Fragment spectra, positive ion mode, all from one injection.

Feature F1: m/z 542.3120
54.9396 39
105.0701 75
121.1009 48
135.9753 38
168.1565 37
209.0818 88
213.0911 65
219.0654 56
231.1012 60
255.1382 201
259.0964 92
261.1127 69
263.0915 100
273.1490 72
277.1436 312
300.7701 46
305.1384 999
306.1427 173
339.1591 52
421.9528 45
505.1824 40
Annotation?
Formula candidates: C31H44NO7+ (score 0.69, explains 77%). If C31H44NO7+: fragment formulas: 339.1591 C21H23O4+, 305.1384 C17H21O5+, 277.1436 C16H21O4+, 273.1490 C17H21O3+, 263.0915 C14H15O5+, 261.1127 C15H17O4+, 259.0964 C15H15O4+, 255.1382 C17H19O2+, 231.1012 C14H15O3+, 219.0654 C12H11O4+, 213.0911 C14H13O2+, 209.0818 C11H13O4+, 121.1009 C9H13+, 105.0701 C8H9+. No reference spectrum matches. Eluted at 6.5 min.

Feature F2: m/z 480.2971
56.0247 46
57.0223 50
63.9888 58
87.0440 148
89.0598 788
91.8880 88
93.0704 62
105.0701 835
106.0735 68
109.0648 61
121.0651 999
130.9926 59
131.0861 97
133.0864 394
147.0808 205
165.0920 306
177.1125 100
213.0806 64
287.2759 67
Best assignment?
C26H42NO7+; most likely C26H38O7 as [M+NH4]+. No structure assigned. Eluted at 5.1 min.
Peak formulas, by exact mass: 165.0920: C10H13O2+; 147.0808: C10H11O+; 131.0861: C10H11+; 121.0651: C8H9O+; 109.0648: C7H9O+; 105.0701: C8H9+; 93.0704: C7H9+; 87.0440: C4H7O2+

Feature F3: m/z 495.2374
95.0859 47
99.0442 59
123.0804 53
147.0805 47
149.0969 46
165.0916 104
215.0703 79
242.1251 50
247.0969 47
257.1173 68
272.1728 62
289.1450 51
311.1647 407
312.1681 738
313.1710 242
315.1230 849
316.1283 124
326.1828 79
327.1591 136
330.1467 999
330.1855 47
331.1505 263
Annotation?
Fragments with one fitting formula: 165.0916 C10H13O2+, 99.0442 C5H7O2+. Formula candidates: C21H39N2O9S+ (score 0.10, explains 94%). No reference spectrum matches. Eluted at 6.6 min.

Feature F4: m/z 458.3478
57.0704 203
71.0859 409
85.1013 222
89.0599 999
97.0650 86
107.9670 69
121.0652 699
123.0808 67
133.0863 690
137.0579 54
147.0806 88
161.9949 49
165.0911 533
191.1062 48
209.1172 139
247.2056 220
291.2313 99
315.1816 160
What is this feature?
Tentatively CCCCCCCCCc1ccc(OCCOCCOCCOCCOCCO)cc1 or a related isomer (C25H44O6, [M+NH4]+). Likely class: Benzene and substituted derivatives. Eluted at 6.3 min.
Peak formulas, by exact mass: 315.1816: C16H27O6+; 247.2056: C17H27O+; 209.1172: C12H17O3+; 191.1062: C12H15O2+; 165.0911: C10H13O2+; 147.0806: C10H11O+; 121.0652: C8H9O+; 97.0650: C6H9O+; 85.1013: C6H13+; 71.0859: C5H11+; 57.0704: C4H9+
Chance of each structure for C25H44O6 [M+NH4]+: CCCCCCCCCc1ccc(OCCOCCOCCOCCOCCO)cc1 17%; CCCCCCC(C)(C)c1ccc(OCCOCCOCCOCCOCCO)cc1 13%; none of these 70%

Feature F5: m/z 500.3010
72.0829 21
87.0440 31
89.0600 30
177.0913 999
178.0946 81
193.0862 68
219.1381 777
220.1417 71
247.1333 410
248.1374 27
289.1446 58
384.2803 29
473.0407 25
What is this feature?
Ion formula probably C29H42NO6+. Eluted at 6.7 min.
Peak formulas, by exact mass: 289.1446: C17H21O4+; 247.1333: C15H19O3+; 219.1381: C14H19O2+; 193.0862: C11H13O3+; 177.0913: C11H13O2+

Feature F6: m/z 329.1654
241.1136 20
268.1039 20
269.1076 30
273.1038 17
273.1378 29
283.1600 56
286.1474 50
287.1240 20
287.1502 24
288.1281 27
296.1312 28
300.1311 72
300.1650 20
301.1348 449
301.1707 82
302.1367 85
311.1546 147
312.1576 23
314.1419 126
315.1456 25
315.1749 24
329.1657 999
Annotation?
Mass differences fit H2O to 311.1546, CO to 301.1707, C2H4 to 301.1348. Formula candidates: C22H21N2O+ (score 0.91, explains 49%). The first would be C22H20N2O as [M+H]+. If C22H21N2O+: fragment formulas: 311.1546 C22H19N2+, 301.1707 C21H21N2+, 301.1348 C20H17N2O+, 269.1076 C19H13N2+. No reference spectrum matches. Eluted at 6.7 min.

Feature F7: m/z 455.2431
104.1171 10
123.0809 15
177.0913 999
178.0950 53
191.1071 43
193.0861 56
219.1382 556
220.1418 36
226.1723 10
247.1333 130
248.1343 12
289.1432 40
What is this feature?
Ion formula probably C27H35O6+. Eluted at 6.7 min.
Peak formulas, by exact mass: 247.1333: C15H19O3+; 219.1382: C14H19O2+; 193.0861: C11H13O3+; 191.1071: C12H15O2+; 177.0913: C11H13O2+

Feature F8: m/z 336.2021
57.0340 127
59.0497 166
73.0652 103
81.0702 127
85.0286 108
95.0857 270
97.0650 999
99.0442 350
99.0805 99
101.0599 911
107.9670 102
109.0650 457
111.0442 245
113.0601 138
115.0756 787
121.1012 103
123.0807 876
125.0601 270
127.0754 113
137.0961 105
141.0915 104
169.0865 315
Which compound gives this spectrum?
C15H30NO7+; most likely C15H26O7 as [M+NH4]+. No structure assigned. Eluted at 5.3 min.
Peak formulas, by exact mass: 169.0865: C9H13O3+; 141.0915: C8H13O2+; 137.0961: C9H13O+; 127.0754: C7H11O2+; 125.0601: C7H9O2+; 121.1012: C9H13+; 115.0756: C6H11O2+; 113.0601: C6H9O2+; 111.0442: C6H7O2+; 109.0650: C7H9O+; 101.0599: C5H9O2+; 99.0805: C6H11O+; 99.0442: C5H7O2+; 97.0650: C6H9O+; 95.0857: C7H11+; 85.0286: C4H5O2+; 81.0702: C6H9+; 73.0652: C4H9O+; 59.0497: C3H7O+; 57.0340: C3H5O+

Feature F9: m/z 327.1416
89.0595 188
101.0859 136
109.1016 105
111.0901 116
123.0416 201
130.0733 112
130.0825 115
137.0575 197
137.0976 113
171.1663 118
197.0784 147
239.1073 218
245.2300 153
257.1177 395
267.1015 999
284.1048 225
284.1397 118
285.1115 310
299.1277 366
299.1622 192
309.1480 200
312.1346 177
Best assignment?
Ion formula probably C14H24NaO7+. The call may need more than this one scan. Eluted at 6.4 min.

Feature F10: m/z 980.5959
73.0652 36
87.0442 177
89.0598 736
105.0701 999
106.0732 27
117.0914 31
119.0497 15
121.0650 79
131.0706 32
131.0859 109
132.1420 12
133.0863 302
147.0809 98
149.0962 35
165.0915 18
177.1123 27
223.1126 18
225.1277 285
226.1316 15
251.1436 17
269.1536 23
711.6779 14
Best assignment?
Fragments with one fitting formula: 133.0863 C6H13O3+, 131.0859 C10H11+, 121.0650 C8H9O+, 105.0701 C8H9+, 89.0598 C4H9O2+, 87.0442 C4H7O2+. Commonly read as 133.0863 (polyethylene glycol unit), 89.0598 (polyethylene glycol unit), though other structures fit. No formula scored well. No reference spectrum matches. Eluted at 6.0 min.

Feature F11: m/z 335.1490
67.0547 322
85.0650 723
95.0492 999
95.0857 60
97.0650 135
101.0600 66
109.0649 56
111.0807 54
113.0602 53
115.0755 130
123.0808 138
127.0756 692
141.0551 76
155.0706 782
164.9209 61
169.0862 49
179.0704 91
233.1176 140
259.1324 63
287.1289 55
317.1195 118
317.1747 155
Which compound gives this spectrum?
Ion formula probably C18H23O6+. Eluted at 5.5 min.
Peak formulas, by exact mass: 287.1289: C17H19O4+ loss of CH4O2; 259.1324: C16H19O3+ loss of C2H4O3; 233.1176: C14H17O3+; 179.0704: C10H11O3+; 169.0862: C9H13O3+; 155.0706: C8H11O3+; 141.0551: C7H9O3+; 127.0756: C7H11O2+; 115.0755: C6H11O2+; 113.0602: C6H9O2+; 111.0807: C7H11O+; 109.0649: C7H9O+; 101.0600: C5H9O2+; 97.0650: C6H9O+; 95.0857: C7H11+; 95.0492: C6H7O+; 85.0650: C5H9O+; 67.0547: C5H7+

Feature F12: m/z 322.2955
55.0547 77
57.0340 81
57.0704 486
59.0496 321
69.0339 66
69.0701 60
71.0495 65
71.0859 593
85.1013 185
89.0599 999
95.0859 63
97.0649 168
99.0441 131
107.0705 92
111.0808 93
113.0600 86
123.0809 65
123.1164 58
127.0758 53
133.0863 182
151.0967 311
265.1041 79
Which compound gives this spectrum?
C17H40NO4+; most likely C17H36O4 as [M+NH4]+. No structure assigned. Likely class: Organooxygen compounds. Eluted at 6.2 min.
Peak formulas, by exact mass: 151.0967: C6H15O4+; 127.0758: C7H11O2+; 123.1164: C9H15+; 113.0600: C6H9O2+; 111.0808: C7H11O+; 107.0705: C4H11O3+; 99.0441: C5H7O2+; 97.0649: C6H9O+; 95.0859: C7H11+; 85.1013: C6H13+; 71.0859: C5H11+; 71.0495: C4H7O+; 69.0701: C5H9+; 69.0339: C4H5O+; 59.0496: C3H7O+; 57.0704: C4H9+; 57.0340: C3H5O+; 55.0547: C4H7+
Chance of each structure for C17H36O4 [M+NH4]+: 2-[2-(2-undecoxyethoxy)ethoxy]ethanol, CCCCCCCCCCCOCCOCCOCCO 47%; none of these 53%

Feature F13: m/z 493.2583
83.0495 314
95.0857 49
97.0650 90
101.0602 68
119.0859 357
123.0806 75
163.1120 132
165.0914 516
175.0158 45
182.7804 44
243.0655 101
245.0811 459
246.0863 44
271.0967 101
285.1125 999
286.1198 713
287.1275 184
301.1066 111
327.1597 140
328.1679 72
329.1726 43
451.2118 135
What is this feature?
Ion formula probably C30H37O6+. Eluted at 6.2 min.
Peak formulas, by exact mass: 451.2118: C27H31O6+ loss of C3H6; 327.1597: C20H23O4+; 301.1066: C17H17O5+; 287.1275: C17H19O4+; 286.1198: C17H18O4+•; 285.1125: C17H17O4+; 271.0967: C16H15O4+; 245.0811: C14H13O4+; 243.0655: C14H11O4+; 165.0914: C10H13O2+; 163.1120: C11H15O+; 119.0859: C9H11+; 101.0602: C5H9O2+; 97.0650: C6H9O+; 95.0857: C7H11+; 83.0495: C5H7O+

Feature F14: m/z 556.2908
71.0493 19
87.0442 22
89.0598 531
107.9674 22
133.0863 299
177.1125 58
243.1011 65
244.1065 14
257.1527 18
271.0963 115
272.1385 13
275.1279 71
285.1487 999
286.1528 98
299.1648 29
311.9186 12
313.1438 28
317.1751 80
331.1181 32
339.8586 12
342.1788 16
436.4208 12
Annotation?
Fragments with one fitting formula: 133.0863 C6H13O3+, 89.0598 C4H9O2+. Commonly read as 133.0863 (polyethylene glycol unit), 89.0598 (polyethylene glycol unit), though other structures fit. No formula scored well. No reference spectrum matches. Eluted at 6.4 min.

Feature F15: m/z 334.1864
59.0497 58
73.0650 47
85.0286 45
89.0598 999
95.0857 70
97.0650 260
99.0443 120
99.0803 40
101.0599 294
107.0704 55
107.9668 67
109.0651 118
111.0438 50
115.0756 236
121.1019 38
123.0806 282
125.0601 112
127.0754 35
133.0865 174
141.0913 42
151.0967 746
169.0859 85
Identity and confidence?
Formula candidates: C15H28NO7+ (score 0.87, explains 97%). If C15H28NO7+: peaks explained: 169.0859 C9H13O3+, 151.0967 C6H15O4+, 141.0913 C8H13O2+, 133.0865 C6H13O3+, 125.0601 C7H9O2+, 115.0756 C6H11O2+, 111.0438 C6H7O2+, 109.0651 C7H9O+, 107.0704 C4H11O3+, 101.0599 C5H9O2+, 99.0443 C5H7O2+, 97.0650 C6H9O+, 95.0857 C7H11+, 89.0598 C4H9O2+, 85.0286 C4H5O2+, 73.0650 C4H9O+, 59.0497 C3H7O+. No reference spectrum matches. Eluted at 6.4 min.

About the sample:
Organism or sample type: Homo sapiens
Instrument: Q Exactive
Preparation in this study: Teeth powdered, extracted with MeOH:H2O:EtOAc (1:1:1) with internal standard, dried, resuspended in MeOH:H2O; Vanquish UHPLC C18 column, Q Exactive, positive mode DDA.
Material: tooth crown (enamel and dentin)
Method: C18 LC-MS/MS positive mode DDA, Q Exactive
Treatment: peroxymonosulfate bleaching
Title: phase 3 300 human teeth samples
